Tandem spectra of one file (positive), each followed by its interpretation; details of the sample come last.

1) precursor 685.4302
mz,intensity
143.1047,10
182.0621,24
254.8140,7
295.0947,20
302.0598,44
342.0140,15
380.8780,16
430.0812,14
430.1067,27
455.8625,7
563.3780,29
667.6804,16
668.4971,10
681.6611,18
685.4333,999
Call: Best ion formula, uncertain: C42H63NaO4P+. Another ion of the same compound would help confirm this. Retention 4.0 min.

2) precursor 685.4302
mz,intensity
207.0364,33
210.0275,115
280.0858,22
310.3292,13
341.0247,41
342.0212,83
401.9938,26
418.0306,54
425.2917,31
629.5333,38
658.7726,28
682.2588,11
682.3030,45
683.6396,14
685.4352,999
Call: Best ion formula, uncertain: C42H63NaO4P+. Another ion of the same compound would help confirm this. Retention 4.0 min.

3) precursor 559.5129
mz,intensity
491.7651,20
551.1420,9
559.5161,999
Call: Ion formula C34H68N2NaO2+; adduct and structure open. Another ion of the same compound would help confirm this. Retention 4.0 min.

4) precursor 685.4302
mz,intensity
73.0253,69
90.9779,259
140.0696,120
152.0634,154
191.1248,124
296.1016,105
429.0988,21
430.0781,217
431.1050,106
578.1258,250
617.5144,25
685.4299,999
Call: Ion formula C42H63NaO4P+; adduct and structure open. Another ion of the same compound would help confirm this. Retention 4.0 min.

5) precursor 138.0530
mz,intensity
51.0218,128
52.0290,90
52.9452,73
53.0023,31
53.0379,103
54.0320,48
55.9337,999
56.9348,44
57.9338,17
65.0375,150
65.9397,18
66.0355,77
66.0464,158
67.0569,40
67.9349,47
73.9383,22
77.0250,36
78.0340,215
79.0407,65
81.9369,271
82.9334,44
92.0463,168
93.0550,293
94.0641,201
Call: Ion formula C7H8NO2+; adduct and structure open. Some main peaks are unassigned, so the spectrum may be mixed. Retention 4.1 min.

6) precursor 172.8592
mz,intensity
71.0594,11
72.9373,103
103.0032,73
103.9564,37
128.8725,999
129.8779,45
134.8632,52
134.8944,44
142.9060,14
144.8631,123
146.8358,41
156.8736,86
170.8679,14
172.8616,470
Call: Reads as inorganic or metal-containing ion. Retention 4.1 min.

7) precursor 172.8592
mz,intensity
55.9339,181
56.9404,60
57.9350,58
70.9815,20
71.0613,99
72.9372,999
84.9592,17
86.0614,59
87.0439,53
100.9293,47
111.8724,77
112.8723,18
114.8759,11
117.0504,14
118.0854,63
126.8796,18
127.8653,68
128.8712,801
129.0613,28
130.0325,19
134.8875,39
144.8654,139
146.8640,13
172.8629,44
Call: Reads as inorganic or metal-containing ion. Retention 4.1 min.

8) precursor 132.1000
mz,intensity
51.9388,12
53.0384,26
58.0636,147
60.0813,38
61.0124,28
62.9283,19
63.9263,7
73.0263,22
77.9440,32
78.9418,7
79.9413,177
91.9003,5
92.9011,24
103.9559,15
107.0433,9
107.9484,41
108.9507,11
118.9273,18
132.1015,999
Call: Best ion formula, uncertain: C6H14NO2+. Retention 4.1 min.

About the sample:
Source: Antarctic bacteria
Instrument: Agilent QTOF
Medium: GYA
Treatment: untreated control
Study: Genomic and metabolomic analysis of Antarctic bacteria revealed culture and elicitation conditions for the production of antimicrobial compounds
Tags: Metabolome, Antarctic, Bacteria
Repository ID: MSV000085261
